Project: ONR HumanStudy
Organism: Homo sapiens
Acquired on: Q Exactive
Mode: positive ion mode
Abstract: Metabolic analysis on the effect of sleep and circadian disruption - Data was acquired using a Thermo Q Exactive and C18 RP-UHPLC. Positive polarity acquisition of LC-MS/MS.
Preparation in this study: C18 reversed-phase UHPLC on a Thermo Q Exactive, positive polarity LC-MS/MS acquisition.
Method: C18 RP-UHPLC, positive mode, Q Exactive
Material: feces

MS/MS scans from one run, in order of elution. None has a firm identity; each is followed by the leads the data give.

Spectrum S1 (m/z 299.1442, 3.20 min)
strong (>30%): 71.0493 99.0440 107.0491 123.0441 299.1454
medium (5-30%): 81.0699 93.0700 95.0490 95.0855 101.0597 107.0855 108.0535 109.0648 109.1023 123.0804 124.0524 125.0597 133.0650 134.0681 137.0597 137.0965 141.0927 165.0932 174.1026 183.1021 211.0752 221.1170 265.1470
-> Best ion formula, uncertain: C13H24NaO6+. This spectrum alone may not be enough to confirm it.
Fragment ions: m/z 299.1454 C13H24NaO6+ precursor | m/z 221.1170 C13H17O3+ | m/z 183.1021 C10H15O3+ | m/z 137.0965 C9H13O+ | m/z 137.0597 C8H9O2+ | m/z 133.0650 C9H9O+ | m/z 125.0597 C7H9O2+ | m/z 124.0524 C7H8O2+• | m/z 123.0441 C7H7O2+ | m/z 109.1023 C8H13+ | m/z 109.0648 C7H9O+ | m/z 107.0855 C8H11+ | m/z 107.0491 C7H7O+ | m/z 101.0597 C5H9O2+ | m/z 99.0440 C5H7O2+ | m/z 95.0855 C7H11+ | m/z 95.0490 C6H7O+ | m/z 93.0700 C7H9+ | m/z 81.0699 C6H9+ | m/z 71.0493 C4H7O+

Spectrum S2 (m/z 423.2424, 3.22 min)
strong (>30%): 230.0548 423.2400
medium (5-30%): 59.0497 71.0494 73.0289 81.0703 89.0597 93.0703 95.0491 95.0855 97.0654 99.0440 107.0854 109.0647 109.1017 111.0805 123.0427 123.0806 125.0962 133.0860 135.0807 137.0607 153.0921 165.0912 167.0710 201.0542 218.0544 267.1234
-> Low-mass fragments fit 153.0921 C9H13O2+, 137.0607 C8H9O2+, 109.1017 C8H13+, 107.0854 C8H11+, 97.0654 C6H9O+, 95.0855 C7H11+, 93.0703 C7H9+, 89.0597 C4H9O2+, 81.0703 C6H9+, 73.0289 C3H5O2+, 59.0497 C3H7O+. No confident formula. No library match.

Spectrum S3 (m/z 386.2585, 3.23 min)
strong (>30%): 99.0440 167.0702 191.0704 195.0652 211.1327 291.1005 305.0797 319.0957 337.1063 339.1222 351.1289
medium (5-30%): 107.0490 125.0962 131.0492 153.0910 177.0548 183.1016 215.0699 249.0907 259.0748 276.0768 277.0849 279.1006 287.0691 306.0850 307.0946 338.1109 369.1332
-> No confident formula. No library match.

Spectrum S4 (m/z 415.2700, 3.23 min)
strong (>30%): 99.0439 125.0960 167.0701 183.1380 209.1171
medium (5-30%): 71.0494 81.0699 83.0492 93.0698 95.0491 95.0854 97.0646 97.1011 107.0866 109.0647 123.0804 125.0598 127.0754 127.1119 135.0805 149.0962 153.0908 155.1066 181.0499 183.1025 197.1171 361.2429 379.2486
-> Losses from the precursor: 2 H2O to 379.2486. Low-mass fragments fit 107.0866 C8H11+, 97.1011 C7H13+, 95.0854 C7H11+, 93.0698 C7H9+, 81.0699 C6H9+. Candidate ion formulas, none certain: C22H39O7+ (score 0.46, explains 95%). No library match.

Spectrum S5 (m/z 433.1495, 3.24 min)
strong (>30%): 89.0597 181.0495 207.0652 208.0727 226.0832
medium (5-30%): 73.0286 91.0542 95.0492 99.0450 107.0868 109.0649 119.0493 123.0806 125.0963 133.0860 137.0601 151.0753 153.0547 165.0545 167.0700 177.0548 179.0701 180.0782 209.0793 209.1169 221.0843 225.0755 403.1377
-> Ion C22H25O9+, likely [M+H]+ of C22H24O9; structure open.
Ranked candidates for C22H24O9 [M+H]+: COc1cc(C(C)=O)ccc1OC(CO)C(=O)c1cc(OC)c(OC(C)=O)c(OC)c1: 0.12 | COc1cc(C(=O)C(CO)Oc2c(OC)cc(C=CC=O)cc2OC)cc(OC)c1O (in silico): 0.11 | other: 0.77
Fragment ions: m/z 403.1377 C21H23O8+ | m/z 226.0832 C11H14O5+• | m/z 225.0755 C11H13O5+ | m/z 209.1169 C12H17O3+ | m/z 209.0793 C11H13O4+ | m/z 208.0727 C11H12O4+• | m/z 207.0652 C11H11O4+ | m/z 181.0495 C9H9O4+ | m/z 180.0782 C10H12O3+• | m/z 179.0701 C10H11O3+ | m/z 177.0548 C10H9O3+ | m/z 167.0700 C9H11O3+ | m/z 165.0545 C9H9O3+ | m/z 153.0547 C8H9O3+ | m/z 151.0753 C9H11O2+ | m/z 137.0601 C8H9O2+ | m/z 133.0860 C6H13O3+ | m/z 119.0493 C8H7O+ | m/z 109.0649 C7H9O+ | m/z 99.0450 C5H7O2+ | m/z 95.0492 C6H7O+ | m/z 91.0542 C7H7+ | m/z 89.0597 C4H9O2+ | m/z 73.0286 C3H5O2+

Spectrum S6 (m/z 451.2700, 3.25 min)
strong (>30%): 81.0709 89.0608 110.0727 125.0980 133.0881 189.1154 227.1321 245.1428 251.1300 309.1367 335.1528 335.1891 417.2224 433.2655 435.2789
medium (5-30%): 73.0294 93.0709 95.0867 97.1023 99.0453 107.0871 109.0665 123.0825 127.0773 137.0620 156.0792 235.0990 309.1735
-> Low-mass fragments fit 97.1023 C7H13+, 95.0867 C7H11+, 93.0709 C7H9+, 89.0608 C4H9O2+, 81.0709 C6H9+, 73.0294 C3H5O2+. No confident formula. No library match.

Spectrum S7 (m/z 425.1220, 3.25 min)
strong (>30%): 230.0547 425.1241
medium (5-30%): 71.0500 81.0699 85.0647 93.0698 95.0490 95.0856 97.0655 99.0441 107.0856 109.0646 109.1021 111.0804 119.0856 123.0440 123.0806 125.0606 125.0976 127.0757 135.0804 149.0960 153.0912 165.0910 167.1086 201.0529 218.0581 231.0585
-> Low-mass fragments fit 125.0606 C7H9O2+, 119.0856 C9H11+, 109.1021 C8H13+, 107.0856 C8H11+, 97.0655 C6H9O+, 95.0856 C7H11+, 93.0698 C7H9+, 81.0699 C6H9+, 71.0500 C4H7O+. Candidate ion formulas, none certain: C16H26O11P+ (score 0.09, explains 95%). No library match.

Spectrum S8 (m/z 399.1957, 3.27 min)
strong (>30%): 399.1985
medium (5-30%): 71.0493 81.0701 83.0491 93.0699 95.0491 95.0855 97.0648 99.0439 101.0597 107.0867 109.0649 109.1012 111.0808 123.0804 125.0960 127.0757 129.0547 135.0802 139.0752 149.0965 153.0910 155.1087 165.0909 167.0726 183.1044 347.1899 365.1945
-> Low-mass fragments fit 109.1012 C8H13+, 107.0867 C8H11+, 95.0855 C7H11+, 93.0699 C7H9+, 81.0701 C6H9+. Candidate ion formulas, none certain: C15H31N2O10+ (score 0.11, explains 90%). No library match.

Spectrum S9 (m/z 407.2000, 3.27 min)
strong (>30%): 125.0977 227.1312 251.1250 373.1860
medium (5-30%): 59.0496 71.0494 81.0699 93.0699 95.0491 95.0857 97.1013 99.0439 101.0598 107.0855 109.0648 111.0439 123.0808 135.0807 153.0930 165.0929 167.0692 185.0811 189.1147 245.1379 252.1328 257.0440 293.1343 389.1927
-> Low-mass fragments fit 107.0855 C8H11+, 97.1013 C7H13+, 95.0857 C7H11+, 93.0699 C7H9+, 81.0699 C6H9+, 59.0496 C3H7O+. No confident formula. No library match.

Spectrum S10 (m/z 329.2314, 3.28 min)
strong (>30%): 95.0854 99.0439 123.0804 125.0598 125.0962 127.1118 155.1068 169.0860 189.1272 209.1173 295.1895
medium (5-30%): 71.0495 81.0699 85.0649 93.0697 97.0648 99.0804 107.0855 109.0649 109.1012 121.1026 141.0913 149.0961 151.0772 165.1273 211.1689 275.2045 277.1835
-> Ion C18H33O5+, likely [M+H]+ of C18H32O5; structure open.
Fragment ions: m/z 295.1895 C17H27O4+ | m/z 211.1689 C13H23O2+ | m/z 169.0860 C9H13O3+ | m/z 165.1273 C11H17O+ | m/z 155.1068 C9H15O2+ | m/z 149.0961 C10H13O+ | m/z 141.0913 C8H13O2+ | m/z 127.1118 C8H15O+ | m/z 125.0598 C7H9O2+ | m/z 109.1012 C8H13+ | m/z 109.0649 C7H9O+ | m/z 107.0855 C8H11+ | m/z 99.0804 C6H11O+ | m/z 99.0439 C5H7O2+ | m/z 97.0648 C6H9O+ | m/z 95.0854 C7H11+ | m/z 93.0697 C7H9+ | m/z 85.0649 C5H9O+ | m/z 81.0699 C6H9+ | m/z 71.0495 C4H7O+

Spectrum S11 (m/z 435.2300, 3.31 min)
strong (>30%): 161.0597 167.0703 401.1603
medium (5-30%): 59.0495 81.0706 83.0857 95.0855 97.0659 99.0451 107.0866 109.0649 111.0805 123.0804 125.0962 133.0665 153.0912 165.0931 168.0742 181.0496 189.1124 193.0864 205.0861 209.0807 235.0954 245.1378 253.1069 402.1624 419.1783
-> Low-mass fragments fit 107.0866 C8H11+, 99.0451 C5H7O2+, 97.0659 C6H9O+, 95.0855 C7H11+, 83.0857 C6H11+, 81.0706 C6H9+, 59.0495 C3H7O+. No confident formula. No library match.

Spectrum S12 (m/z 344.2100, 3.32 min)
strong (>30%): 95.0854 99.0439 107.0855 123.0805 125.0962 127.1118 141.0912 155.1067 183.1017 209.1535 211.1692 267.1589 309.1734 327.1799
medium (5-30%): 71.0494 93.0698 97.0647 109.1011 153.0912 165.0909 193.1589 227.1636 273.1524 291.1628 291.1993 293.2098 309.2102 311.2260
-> Losses from the precursor: H2O + NH3 to 309.1734. Low-mass fragments fit 109.1011 C8H13+, 107.0855 C8H11+, 95.0854 C7H11+, 93.0698 C7H9+. No confident formula. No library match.

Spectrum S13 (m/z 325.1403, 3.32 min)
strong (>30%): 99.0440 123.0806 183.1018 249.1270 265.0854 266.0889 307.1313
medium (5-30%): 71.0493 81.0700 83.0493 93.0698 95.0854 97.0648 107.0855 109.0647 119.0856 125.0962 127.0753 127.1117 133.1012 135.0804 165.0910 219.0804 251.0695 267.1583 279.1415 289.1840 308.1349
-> Best ion formula, uncertain: C20H21O4+. This spectrum alone may not be enough to confirm it.
Fragment ions: m/z 307.1313 C20H19O3+ | m/z 265.0854 C17H13O3+ | m/z 251.0695 C16H11O3+ | m/z 249.1270 C18H17O+ | m/z 219.0804 C16H11O+ | m/z 183.1018 C10H15O3+ | m/z 165.0910 C10H13O2+ | m/z 133.1012 C10H13+ | m/z 127.1117 C8H15O+ | m/z 127.0753 C7H11O2+ | m/z 119.0856 C9H11+ | m/z 109.0647 C7H9O+ | m/z 107.0855 C8H11+ | m/z 99.0440 C5H7O2+ | m/z 97.0648 C6H9O+ | m/z 95.0854 C7H11+ | m/z 93.0698 C7H9+ | m/z 83.0493 C5H7O+ | m/z 81.0700 C6H9+ | m/z 71.0493 C4H7O+

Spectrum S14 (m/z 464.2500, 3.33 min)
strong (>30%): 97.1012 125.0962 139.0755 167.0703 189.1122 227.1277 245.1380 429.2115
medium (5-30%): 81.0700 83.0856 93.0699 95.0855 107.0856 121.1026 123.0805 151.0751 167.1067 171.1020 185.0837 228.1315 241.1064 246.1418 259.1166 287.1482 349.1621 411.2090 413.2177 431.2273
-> Best ion formula, uncertain: C21H38NO10+.
Fragment ions: m/z 429.2115 C21H33O9+ | m/z 349.1621 C19H25O6+ | m/z 287.1482 C14H23O6+ | m/z 259.1166 C12H19O6+ | m/z 245.1380 C12H21O5+ | m/z 241.1064 C12H17O5+ | m/z 227.1277 C12H19O4+ | m/z 189.1122 C9H17O4+ | m/z 185.0837 C12H11NO+• | m/z 171.1020 C9H15O3+ | m/z 167.1067 C10H15O2+ | m/z 167.0703 C9H11O3+ | m/z 151.0751 C9H11O2+ | m/z 139.0755 C8H11O2+ | m/z 107.0856 C8H11+ | m/z 97.1012 C7H13+ | m/z 95.0855 C7H11+ | m/z 93.0699 C7H9+ | m/z 83.0856 C6H11+ | m/z 81.0700 C6H9+

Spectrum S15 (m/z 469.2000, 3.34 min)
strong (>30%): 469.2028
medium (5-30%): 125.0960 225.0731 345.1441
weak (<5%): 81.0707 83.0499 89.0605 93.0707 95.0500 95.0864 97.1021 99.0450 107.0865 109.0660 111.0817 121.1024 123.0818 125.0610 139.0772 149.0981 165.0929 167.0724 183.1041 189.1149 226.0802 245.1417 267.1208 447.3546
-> Ion C21H34NaO10+, likely [M+Na]+ of C21H34O10; structure open. This scan alone may not settle the call.
Fragment ions: m/z 469.2028 C21H34NaO10+ precursor | m/z 225.0731 C9H14NaO5+ | m/z 109.0660 C7H9O+ | m/z 107.0865 C8H11+ | m/z 99.0450 C5H7O2+ | m/z 97.1021 C7H13+ | m/z 95.0864 C7H11+ | m/z 95.0500 C6H7O+ | m/z 93.0707 C7H9+ | m/z 89.0605 C4H9O2+ | m/z 83.0499 C5H7O+ | m/z 81.0707 C6H9+
